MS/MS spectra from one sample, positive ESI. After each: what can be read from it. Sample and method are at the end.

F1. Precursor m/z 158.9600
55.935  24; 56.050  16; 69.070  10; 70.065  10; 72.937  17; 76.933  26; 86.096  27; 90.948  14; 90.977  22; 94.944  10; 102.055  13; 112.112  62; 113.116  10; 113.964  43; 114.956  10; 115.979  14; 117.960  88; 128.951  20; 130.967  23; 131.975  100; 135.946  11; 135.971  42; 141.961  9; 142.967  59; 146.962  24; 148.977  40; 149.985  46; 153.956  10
Reads as inorganic or metal-containing ion. This scan alone may not settle the call. Confidence 0.74. RT 7.8 min.

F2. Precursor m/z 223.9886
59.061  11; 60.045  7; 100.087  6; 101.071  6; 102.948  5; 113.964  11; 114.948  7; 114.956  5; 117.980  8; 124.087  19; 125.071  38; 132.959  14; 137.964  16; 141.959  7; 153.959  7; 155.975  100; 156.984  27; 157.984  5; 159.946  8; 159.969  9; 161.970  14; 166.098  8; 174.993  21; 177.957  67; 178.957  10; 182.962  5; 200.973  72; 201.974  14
Reads as inorganic or metal-containing ion. Confidence 0.80. RT 7.8 min.

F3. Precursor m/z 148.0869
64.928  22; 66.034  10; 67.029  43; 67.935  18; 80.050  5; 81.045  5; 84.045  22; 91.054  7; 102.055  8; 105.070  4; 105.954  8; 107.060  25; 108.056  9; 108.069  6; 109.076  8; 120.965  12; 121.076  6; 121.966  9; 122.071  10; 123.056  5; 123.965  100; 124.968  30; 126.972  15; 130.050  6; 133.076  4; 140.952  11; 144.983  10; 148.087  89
Best ion formula, uncertain: C8H10N3+. This scan alone may not settle the call. Some main peaks are unassigned, so the spectrum may be mixed. RT 7.8 min.

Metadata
Sample origin: Mus musculus
Mass spectrometer: Q Exactive
Medium: high-fat diet
Material: feces
Genotype: Ldlr knockout
Time: age 15.5 weeks
Method: RPLC positive mode Q Exactive
Treatment: intermittent hypoxia and hypercapnia
Health: obstructive sleep apnea model
Project: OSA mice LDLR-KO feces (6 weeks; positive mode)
